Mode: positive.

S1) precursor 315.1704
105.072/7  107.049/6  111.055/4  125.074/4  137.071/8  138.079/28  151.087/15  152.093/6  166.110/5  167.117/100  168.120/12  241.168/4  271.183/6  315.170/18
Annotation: Fragments: 167.117 C9H15N2O+, 151.087 C8H11N2O+, 137.071 C7H9N2O+. Best ion formula, uncertain: C18H23N2O3+. It comes off at 338 s.

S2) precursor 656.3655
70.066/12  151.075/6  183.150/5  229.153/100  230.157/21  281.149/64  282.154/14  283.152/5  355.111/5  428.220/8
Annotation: Main product ions: 281.149 C14H21N2O4+, 151.075 C9H11O2+, 70.066 C4H8N+. Best ion formula, uncertain: C34H50N5O8+. It comes off at 344 s.

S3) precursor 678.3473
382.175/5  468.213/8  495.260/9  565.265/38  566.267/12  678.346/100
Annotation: Best ion formula, uncertain: C34H49N5NaO8+. It comes off at 345 s.

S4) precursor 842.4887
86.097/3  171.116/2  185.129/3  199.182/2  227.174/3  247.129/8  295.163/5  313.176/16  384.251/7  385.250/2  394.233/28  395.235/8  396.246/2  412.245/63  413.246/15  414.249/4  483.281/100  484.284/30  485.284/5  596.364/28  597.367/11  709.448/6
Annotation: Main product ions: 384.251 C20H30N7O+, 247.129 C10H19N2O5+. Best ion formula, uncertain: C39H68N7O13+. It comes off at 346 s.

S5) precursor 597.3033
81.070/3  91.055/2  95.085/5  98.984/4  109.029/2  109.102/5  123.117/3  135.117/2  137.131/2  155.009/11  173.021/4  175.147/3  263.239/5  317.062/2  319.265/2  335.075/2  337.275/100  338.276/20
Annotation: Assigned ions: 337.275 C21H37O3+, 173.021 C3H10O6P+, 109.102 C8H13+, 95.085 C7H11+. Tentatively the lipid LPI 18:2 (C27H49O12P, [M+H]+). It comes off at 392 s.

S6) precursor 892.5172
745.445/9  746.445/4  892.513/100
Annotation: Best ion formula, uncertain: C45H71N7NaO10+. This scan alone may not settle the call. It comes off at 402 s.

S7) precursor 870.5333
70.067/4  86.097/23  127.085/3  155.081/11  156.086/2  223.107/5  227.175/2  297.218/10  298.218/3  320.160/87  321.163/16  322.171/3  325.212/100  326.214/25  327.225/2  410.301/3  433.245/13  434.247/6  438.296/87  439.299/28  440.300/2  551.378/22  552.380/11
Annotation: Fragment formulas: 325.212 C17H29N2O4+, 320.160 C16H22N3O4+, 86.097 C5H12N+. Best ion formula, uncertain: C45H72N7O10+. It comes off at 404 s.

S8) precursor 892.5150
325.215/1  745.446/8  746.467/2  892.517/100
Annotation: Best ion formula, uncertain: C45H71N7NaO10+. This scan alone may not settle the call. It comes off at 404 s.

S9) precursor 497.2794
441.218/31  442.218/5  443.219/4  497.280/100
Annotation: Neutral losses: C4H8 to 441.218. Best ion formula, uncertain: C32H37N2O3+. This scan alone may not settle the call. It comes off at 490 s.

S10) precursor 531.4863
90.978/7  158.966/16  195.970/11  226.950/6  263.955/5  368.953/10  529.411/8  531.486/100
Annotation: The ion is C32H64N2NaO2+. This ion alone may not settle the call. It comes off at 669 s.

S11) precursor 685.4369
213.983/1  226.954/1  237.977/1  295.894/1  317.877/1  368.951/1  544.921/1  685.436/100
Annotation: The ion is C42H63NaO4P+. This ion alone may not settle the call. It comes off at 707 s.

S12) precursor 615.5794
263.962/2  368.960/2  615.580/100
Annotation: Best ion formula, uncertain: C38H76N2NaO2+. This scan alone may not settle the call. It comes off at 717 s.

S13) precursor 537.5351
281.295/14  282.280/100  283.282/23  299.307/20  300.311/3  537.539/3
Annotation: Peaks explained: 282.280 C18H36NO+, 281.295 C18H37N2+. Tentatively N-[2-(hexadecanoylamino)ethyl]hexadecanamide, CCCCCCCCCCCCCCCC(=O)NCCNC(=O)CCCCCCCCCCCCCCC or a related isomer (C34H68N2O2, [M+H]+). It comes off at 719 s.
Possible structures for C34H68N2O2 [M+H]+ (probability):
  N-[2-(hexadecanoylamino)ethyl]hexadecanamide, CCCCCCCCCCCCCCCC(=O)NCCNC(=O)CCCCCCCCCCCCCCC, p=0.68
  none of these, p=0.32

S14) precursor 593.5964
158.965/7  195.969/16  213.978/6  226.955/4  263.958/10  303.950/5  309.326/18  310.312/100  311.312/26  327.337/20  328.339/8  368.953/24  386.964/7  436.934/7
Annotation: Best ion formula, uncertain: C38H77N2O2+. This scan alone may not settle the call. It comes off at 719 s.

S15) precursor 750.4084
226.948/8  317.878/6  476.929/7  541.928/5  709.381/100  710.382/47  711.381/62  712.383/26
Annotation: Formula candidates: C34H67NNaO11P2+, score 0.11. It comes off at 782 s.

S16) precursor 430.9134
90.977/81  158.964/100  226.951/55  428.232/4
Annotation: Reads as salt cluster ion (C6H6O12Na7+). It comes off at 791 s.

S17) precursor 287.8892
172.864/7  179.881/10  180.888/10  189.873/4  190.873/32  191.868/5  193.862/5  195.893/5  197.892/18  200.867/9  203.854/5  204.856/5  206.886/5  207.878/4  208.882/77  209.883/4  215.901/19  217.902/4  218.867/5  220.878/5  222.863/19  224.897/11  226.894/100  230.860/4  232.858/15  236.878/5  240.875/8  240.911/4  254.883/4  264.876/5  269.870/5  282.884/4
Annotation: Likely inorganic or metal-containing ion. It comes off at 799 s.

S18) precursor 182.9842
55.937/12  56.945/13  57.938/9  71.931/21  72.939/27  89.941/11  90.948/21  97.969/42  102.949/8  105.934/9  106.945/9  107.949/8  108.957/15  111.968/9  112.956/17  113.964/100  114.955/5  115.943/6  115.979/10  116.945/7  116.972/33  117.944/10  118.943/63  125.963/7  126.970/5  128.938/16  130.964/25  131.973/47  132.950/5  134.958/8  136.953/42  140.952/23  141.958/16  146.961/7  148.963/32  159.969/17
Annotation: Likely inorganic or metal-containing ion. It comes off at 802 s.

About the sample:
Source given for the study: food metagenome
Instrument: maXis
Preparation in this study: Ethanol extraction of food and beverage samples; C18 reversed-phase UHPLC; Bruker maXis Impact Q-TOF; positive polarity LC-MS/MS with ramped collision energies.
Material: food and beverage
Extract: ethanol
Method: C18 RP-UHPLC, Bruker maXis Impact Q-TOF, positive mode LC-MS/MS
Study: Global Foodomics dataset 3500
Repository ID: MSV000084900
